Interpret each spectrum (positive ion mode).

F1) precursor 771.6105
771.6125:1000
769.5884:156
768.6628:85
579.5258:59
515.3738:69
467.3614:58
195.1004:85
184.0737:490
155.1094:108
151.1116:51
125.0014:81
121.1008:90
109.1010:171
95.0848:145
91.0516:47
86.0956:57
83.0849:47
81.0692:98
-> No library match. Formula: undetermined. Low-mass fragments fit 86.0956 C5H12N+, 83.0849 C6H11+. RT = 326 s

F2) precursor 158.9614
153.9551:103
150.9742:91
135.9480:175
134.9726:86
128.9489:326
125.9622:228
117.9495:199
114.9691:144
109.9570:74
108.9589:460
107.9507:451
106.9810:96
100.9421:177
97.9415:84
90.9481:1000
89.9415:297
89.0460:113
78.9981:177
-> Likely inorganic or metal-containing ion. RT = 415 s

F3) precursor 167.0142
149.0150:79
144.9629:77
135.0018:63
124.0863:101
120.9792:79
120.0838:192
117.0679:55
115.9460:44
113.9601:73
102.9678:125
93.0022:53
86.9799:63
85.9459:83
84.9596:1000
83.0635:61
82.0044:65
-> Likely inorganic or metal-containing ion. RT = 412 s

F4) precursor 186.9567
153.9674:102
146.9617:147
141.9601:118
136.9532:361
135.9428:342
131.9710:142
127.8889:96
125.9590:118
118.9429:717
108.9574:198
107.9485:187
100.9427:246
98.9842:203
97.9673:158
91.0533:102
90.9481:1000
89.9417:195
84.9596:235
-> Likely inorganic or metal-containing ion. This scan alone may not settle the call. RT = 420 s

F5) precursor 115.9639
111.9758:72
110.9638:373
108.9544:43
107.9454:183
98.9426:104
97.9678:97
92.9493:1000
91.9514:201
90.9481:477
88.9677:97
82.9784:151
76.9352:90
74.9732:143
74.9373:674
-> Reads as nickel adduct ion (NiC2H4NO+). RT = 398 s

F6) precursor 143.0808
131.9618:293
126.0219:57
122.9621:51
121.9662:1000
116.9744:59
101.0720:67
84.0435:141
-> Best ion formula, uncertain: C6H11N2O2+. Some main peaks are unassigned, so the spectrum may be mixed. RT = 341 s

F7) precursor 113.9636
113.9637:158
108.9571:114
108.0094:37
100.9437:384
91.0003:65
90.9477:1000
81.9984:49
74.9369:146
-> Likely inorganic or metal-containing ion. RT = 383 s

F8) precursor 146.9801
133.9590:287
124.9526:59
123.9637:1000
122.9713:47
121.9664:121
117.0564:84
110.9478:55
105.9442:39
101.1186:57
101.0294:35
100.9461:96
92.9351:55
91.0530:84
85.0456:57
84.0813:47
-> Likely inorganic or metal-containing ion. RT = 363 s

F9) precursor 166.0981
149.1104:36
125.0569:33
124.1171:37
124.0870:1000 = C6H10N3+ (loss of C2H2O)
123.0903:34
123.0714:48
120.0844:171
109.0540:35
107.0609:45 = C6H7N2+ (loss of C2H5NO)
83.9579:34
83.0597:293 = C4H7N2+ (loss of C4H5NO)
82.0648:63 = C5H8N+ (loss of C3H4N2O)
81.0698:31
-> Best ion formula, uncertain: C8H12N3O+. RT = 350 s

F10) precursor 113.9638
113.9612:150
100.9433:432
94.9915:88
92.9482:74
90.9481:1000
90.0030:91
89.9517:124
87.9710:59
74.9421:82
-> Likely inorganic or metal-containing ion. RT = 419 s

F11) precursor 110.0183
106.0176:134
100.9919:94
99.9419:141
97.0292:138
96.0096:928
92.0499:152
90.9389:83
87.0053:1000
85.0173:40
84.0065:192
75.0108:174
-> Reads as magnesium adduct ion (MgC2H7O2Na+). This scan alone may not settle the call. RT = 410 s

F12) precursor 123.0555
123.0555:1000 = precursor
106.0347:47
96.0441:174 = C5H6NO+ (loss of HCN)
83.0604:34
81.0535:63
80.0499:708 = C5H6N+ (loss of HNCO)
78.0346:110 = C5H4N+ (loss of CH3NO)
-> Likely Nicotinamide, NC(=O)c1cccnc1 (C6H6N2O, [M+H]+). RT = 348 s.
Structure candidates for C6H6N2O [M+H]+, most likely first: Nicotinamide, NC(=O)c1cccnc1, p=0.89 | other, p=0.11

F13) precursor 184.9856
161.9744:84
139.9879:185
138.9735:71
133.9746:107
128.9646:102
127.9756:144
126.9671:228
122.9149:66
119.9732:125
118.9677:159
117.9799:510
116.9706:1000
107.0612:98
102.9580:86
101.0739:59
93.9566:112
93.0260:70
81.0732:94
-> Likely inorganic or metal-containing ion. RT = 375 s

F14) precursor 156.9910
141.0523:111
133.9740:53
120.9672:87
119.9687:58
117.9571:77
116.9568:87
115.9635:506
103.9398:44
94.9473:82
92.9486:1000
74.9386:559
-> Likely inorganic or metal-containing ion. RT = 376 s

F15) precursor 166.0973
148.0887:130 = C8H10N3+ (loss of H2O)
142.9657:115
135.9697:156
126.9704:170
125.0694:126
124.0863:1000 = C6H10N3+ (loss of C2H2O)
124.0083:89
109.0542:148
107.0605:389 = C6H7N2+ (loss of C2H5NO)
84.0635:126
83.0607:44 = C4H7N2+ (loss of C4H5NO)
80.0477:104
75.9487:78
-> Ion C8H12N3O+, likely [M+H]+ of C8H11N3O; structure open. RT = 376 s

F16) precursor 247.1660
190.1127:31
188.1388:31
187.0946:32
166.1029:30
165.1142:99 = C8H13N4+ (loss of C4H6N2)
148.0853:137
126.0937:40
125.0883:86
124.0860:1000 = C6H10N3+
107.0611:131 = C6H7N2+
95.0497:30
93.0716:38
83.0617:42 = C4H7N2+
80.0496:36
-> Best ion formula, uncertain: C12H19N6+. RT = 347 s

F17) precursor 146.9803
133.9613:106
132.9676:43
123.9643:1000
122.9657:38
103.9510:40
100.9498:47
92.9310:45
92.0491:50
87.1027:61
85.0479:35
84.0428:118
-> Likely inorganic or metal-containing ion. RT = 330 s

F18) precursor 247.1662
247.1655:59 = precursor
231.8943:69
212.8857:61
189.1111:49
175.0117:44
165.1123:93 = C8H13N4+ (loss of C4H6N2)
162.0646:34
149.1176:41
148.0891:135
147.9952:51
144.0058:42
138.9958:73
135.9660:68
133.9725:58
124.0873:1000 = C6H10N3+
108.0673:54
107.0614:288 = C6H7N2+
80.0490:54 = C5H6N+
-> Ion formula C12H19N6+; adduct and structure open. This scan alone may not settle the call. RT = 378 s

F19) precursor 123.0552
123.0559:1000 = precursor
117.9634:50
116.9712:40
105.0463:32
99.9470:59
96.0436:172 = C5H6NO+ (loss of HCN)
90.9491:51
81.0518:54
80.9334:30
80.0497:950 = C5H6N+ (loss of HNCO)
78.0337:172 = C5H4N+ (loss of CH3NO)
-> Likely Nicotinamide, NC(=O)c1cccnc1 (C6H6N2O, [M+H]+). Class: Pyridines and derivatives. RT = 382 s.
Structure candidates for C6H6N2O [M+H]+, most likely first: Nicotinamide, NC(=O)c1cccnc1, p=0.85 | other, p=0.15

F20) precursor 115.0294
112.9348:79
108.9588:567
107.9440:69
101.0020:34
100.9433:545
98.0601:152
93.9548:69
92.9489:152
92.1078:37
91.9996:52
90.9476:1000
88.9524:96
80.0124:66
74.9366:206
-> Likely inorganic or metal-containing ion. RT = 407 s

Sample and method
Acquired on: maXis
This injection: run type: blank
Title: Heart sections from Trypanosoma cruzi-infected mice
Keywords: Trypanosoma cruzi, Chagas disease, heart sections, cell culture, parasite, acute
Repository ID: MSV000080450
